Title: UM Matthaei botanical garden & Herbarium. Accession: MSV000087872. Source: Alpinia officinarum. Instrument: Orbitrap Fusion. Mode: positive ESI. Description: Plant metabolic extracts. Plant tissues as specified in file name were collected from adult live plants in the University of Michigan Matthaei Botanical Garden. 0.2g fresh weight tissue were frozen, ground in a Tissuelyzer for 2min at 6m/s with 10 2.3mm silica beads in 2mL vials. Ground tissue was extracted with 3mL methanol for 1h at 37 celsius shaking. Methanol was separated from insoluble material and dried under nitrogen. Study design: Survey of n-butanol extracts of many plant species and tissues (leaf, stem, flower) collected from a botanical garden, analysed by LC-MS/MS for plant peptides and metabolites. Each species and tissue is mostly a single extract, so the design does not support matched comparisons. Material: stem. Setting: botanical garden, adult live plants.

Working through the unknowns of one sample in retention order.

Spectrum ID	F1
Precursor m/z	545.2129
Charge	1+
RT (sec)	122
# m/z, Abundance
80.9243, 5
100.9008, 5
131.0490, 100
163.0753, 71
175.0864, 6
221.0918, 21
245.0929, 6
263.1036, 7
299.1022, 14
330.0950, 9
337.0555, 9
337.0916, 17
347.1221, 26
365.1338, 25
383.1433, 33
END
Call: Likely formula C27H32N2O10 ([M+H]+, ion C27H33N2O10+). (p = 0.90).
Peak formulas, by exact mass: 365.1338 C17H21N2O7+; 347.1221 C14H21NO9+•; 337.0916 C16H17O8+; 337.0555 C15H13O9+; 299.1022 C16H15N2O4+; 263.1036 C13H15N2O4+; 245.0929 C13H13N2O3+; 221.0918 C11H13N2O3+; 175.0864 C10H11N2O+; 163.0753 C10H11O2+; 131.0490 C9H7O+

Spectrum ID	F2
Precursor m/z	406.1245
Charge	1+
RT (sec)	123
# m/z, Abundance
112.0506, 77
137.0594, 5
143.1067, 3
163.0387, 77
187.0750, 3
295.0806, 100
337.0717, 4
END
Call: Tentative composition C18H20N3O8+. (p = 0.63).
Peak formulas, by exact mass: 295.0806 C14H15O7+; 163.0387 C9H7O3+; 137.0594 C8H9O2+; 112.0506 C4H6N3O+

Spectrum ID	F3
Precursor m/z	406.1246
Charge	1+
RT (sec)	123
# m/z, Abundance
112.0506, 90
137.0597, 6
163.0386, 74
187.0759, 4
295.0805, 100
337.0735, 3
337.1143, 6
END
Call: Tentative composition C18H20N3O8+. Class: Pyrimidine nucleosides. (p = 0.63).
Peak formulas, by exact mass: 295.0805 C14H15O7+; 163.0386 C9H7O3+; 137.0597 C8H9O2+; 112.0506 C4H6N3O+

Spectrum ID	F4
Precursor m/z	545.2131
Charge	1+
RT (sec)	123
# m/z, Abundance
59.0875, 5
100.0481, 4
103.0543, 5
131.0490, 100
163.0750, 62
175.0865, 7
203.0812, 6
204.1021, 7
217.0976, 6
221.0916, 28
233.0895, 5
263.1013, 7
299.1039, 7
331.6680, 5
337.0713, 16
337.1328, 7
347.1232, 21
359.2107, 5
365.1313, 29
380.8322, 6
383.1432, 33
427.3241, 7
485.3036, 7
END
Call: Likely formula C27H32N2O10 ([M+H]+, ion C27H33N2O10+). (p = 0.90).
Peak formulas, by exact mass: 365.1313 C14H23NO10+•; 359.2107 C24H27N2O+; 347.1232 C17H19N2O6+; 337.0713 C19H13O6+; 299.1039 C16H15N2O4+; 221.0916 C11H13N2O3+; 217.0976 C12H13N2O2+; 204.1021 C12H14NO2+; 203.0812 C11H11N2O2+; 175.0865 C10H11N2O+; 163.0750 C10H11O2+; 131.0490 C9H7O+; 103.0543 C8H7+

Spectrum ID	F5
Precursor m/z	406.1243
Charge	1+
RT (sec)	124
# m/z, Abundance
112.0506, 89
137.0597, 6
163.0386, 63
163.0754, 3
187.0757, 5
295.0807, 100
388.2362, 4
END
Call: Tentative composition C18H20N3O8+. (p = 0.63).
Peak formulas, by exact mass: 295.0807 C14H15O7+; 187.0757 C12H11O2+; 163.0386 C9H7O3+; 137.0597 C8H9O2+; 112.0506 C4H6N3O+

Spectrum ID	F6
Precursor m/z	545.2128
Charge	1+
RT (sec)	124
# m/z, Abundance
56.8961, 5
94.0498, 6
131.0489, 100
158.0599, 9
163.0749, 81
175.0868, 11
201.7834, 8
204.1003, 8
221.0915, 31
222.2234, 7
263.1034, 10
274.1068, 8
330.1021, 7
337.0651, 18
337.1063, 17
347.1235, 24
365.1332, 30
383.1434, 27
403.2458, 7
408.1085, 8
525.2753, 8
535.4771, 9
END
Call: Likely formula C27H32N2O10 ([M+H]+, ion C27H33N2O10+). (p = 0.88).
Peak formulas, by exact mass: 383.1434 C17H23N2O8+; 365.1332 C17H21N2O7+; 347.1235 C17H19N2O6+; 337.1063 C20H17O5+; 274.1068 C15H16NO4+; 263.1034 C13H15N2O4+; 221.0915 C11H13N2O3+; 175.0868 C10H11N2O+; 163.0749 C10H11O2+; 158.0599 C10H8NO+; 131.0489 C9H7O+; 94.0498 C2H8NO3+

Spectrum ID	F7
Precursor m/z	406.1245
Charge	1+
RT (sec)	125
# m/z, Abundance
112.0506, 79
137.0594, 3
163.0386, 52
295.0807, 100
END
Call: Tentative composition C18H20N3O8+. (p = 0.63).
Peak formulas, by exact mass: 295.0807 C14H15O7+; 163.0386 C9H7O3+; 112.0506 C4H6N3O+

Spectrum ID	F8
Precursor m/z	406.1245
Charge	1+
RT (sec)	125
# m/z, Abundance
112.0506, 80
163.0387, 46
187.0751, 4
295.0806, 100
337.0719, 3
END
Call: Tentative composition C18H20N3O8+. (p = 0.63).
Peak formulas, by exact mass: 295.0806 C14H15O7+; 187.0751 C12H11O2+; 163.0387 C9H7O3+; 112.0506 C4H6N3O+

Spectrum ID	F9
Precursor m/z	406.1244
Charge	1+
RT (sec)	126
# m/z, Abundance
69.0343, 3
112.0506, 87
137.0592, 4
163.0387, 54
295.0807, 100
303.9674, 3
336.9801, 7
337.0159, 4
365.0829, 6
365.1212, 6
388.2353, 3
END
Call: Tentative composition C18H20N3O8+. (p = 0.63).
Peak formulas, by exact mass: 295.0807 C14H15O7+; 163.0387 C9H7O3+; 137.0592 C8H9O2+; 112.0506 C4H6N3O+

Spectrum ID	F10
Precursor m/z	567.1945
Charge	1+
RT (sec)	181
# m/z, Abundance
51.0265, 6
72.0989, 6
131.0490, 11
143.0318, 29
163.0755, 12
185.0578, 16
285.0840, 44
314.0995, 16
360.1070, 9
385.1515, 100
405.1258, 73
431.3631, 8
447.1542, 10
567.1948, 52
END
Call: Likely formula C27H32N2O10 ([M+Na]+, ion C27H32N2NaO10+). Another ion of the same compound would help confirm this. (p = 0.85).
Peak formulas, by exact mass: 567.1948 C27H32N2NaO10+ precursor; 405.1258 C17H22N2NaO8+; 385.1515 C22H22N2NaO3+; 360.1070 C18H18NO7+; 314.0995 C15H17NNaO5+; 285.0840 C13H14N2NaO4+; 185.0578 C10H10NaO2+; 163.0755 C10H11O2+; 143.0318 C4H8NaO4+; 131.0490 C9H7O+

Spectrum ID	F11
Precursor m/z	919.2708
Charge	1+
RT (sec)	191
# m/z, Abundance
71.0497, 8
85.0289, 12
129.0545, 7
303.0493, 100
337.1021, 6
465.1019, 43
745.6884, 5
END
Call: [M+H]+ of C39H50O25; a weak lead is CC1OC(OCC2OC(OC3C(Oc4c(-c5ccc(O)c(O)c5)oc5cc(OC6OC(C)C(O)C(O)C6O)cc(O)c5c4=O)OC(CO)C(O)C3O)C(O)C(O)C2O)C(O)C(O)C1O or something close to it. Class: Flavonoids. (p = 0.53).
Peak formulas, by exact mass: 465.1019 C21H21O12+; 303.0493 C15H11O7+; 129.0545 C6H9O3+; 85.0289 C4H5O2+; 71.0497 C4H7O+
Chance of each structure for C39H50O25 [M+H]+: 0.24 CC1OC(OCC2OC(Oc3c(-c4ccc(O)c(O)c4)oc4cc(OC5OC(CO)C(O)C(O)C5O)cc(O)c4c3=O)C(OC3OC(C)C(O)C(O)C3O)C(O)C2O)C(O)C(O)C1O; 0.14 Quercetin 3-(glucosyl-(1->4)-rhamnoside) 7-rutinoside, CC1OC(OCC2OC(Oc3cc(O)c4c(=O)c(OC5OC(C)C(OC6OC(CO)C(O)C(O)C6O)C(O)C5O)c(-c5ccc(O)c(O)c5)oc4c3)C(O)C(O)C2O)C(O)C(O)C1O; 0.06 CC1OC(OCC2OC(OC3C(Oc4c(-c5ccc(O)c(O)c5)oc5cc(OC6OC(C)C(O)C(O)C6O)cc(O)c5c4=O)OC(CO)C(O)C3O)C(O)C(O)C2O)C(O)C(O)C1O; 0.56 something else

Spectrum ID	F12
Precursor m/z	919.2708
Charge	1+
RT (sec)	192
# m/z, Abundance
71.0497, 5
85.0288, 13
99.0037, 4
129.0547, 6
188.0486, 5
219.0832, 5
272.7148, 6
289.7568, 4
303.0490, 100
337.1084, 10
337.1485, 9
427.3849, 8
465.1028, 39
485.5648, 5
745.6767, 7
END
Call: [M+H]+ of C39H50O25; a weak lead is CC1OC(OCC2OC(OC3C(Oc4c(-c5ccc(O)c(O)c5)oc5cc(OC6OC(C)C(O)C(O)C6O)cc(O)c5c4=O)OC(CO)C(O)C3O)C(O)C(O)C2O)C(O)C(O)C1O or something close to it. (p = 0.52).
Peak formulas, by exact mass: 465.1028 C21H21O12+; 337.1485 C14H25O9+; 337.1084 C20H17O5+; 303.0490 C15H11O7+; 129.0547 C6H9O3+; 85.0288 C4H5O2+; 71.0497 C4H7O+
Chance of each structure for C39H50O25 [M+H]+: 0.24 CC1OC(OCC2OC(Oc3c(-c4ccc(O)c(O)c4)oc4cc(OC5OC(CO)C(O)C(O)C5O)cc(O)c4c3=O)C(OC3OC(C)C(O)C(O)C3O)C(O)C2O)C(O)C(O)C1O; 0.14 Quercetin 3-(glucosyl-(1->4)-rhamnoside) 7-rutinoside, CC1OC(OCC2OC(Oc3cc(O)c4c(=O)c(OC5OC(C)C(OC6OC(CO)C(O)C(O)C6O)C(O)C5O)c(-c5ccc(O)c(O)c5)oc4c3)C(O)C(O)C2O)C(O)C(O)C1O; 0.06 CC1OC(OCC2OC(OC3C(Oc4c(-c5ccc(O)c(O)c5)oc5cc(OC6OC(C)C(O)C(O)C6O)cc(O)c5c4=O)OC(CO)C(O)C3O)C(O)C(O)C2O)C(O)C(O)C1O; 0.56 something else

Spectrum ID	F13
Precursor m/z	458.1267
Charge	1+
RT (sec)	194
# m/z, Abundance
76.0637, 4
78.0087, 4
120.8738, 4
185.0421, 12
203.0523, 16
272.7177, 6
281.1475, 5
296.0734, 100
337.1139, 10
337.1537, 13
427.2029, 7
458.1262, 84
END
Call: Tentative composition C17H25NNaO12+. Another ion of the same compound would help confirm this. (p = 0.55).
Peak formulas, by exact mass: 458.1262 C17H25NNaO12+ precursor; 337.1139 C13H21O10+; 296.0734 C11H15NNaO7+; 203.0523 C6H12NaO6+; 185.0421 C6H10NaO5+

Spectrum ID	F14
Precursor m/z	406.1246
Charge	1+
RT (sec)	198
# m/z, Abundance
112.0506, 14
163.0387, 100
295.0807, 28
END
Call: Tentative composition C18H20N3O8+. (p = 0.63).
Peak formulas, by exact mass: 295.0807 C14H15O7+; 163.0387 C9H7O3+; 112.0506 C4H6N3O+

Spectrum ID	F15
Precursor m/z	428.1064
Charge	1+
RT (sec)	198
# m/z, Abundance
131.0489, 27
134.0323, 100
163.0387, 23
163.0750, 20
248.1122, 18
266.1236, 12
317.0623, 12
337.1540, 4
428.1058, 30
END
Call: Tentative formulas, best first: C14H23ClN3O10+ (score 0.10, explains 80%).

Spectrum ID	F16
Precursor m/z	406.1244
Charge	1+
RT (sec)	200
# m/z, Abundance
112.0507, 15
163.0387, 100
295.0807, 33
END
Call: Tentative composition C18H20N3O8+. (p = 0.63).
Peak formulas, by exact mass: 295.0807 C14H15O7+; 163.0387 C9H7O3+; 112.0507 C4H6N3O+
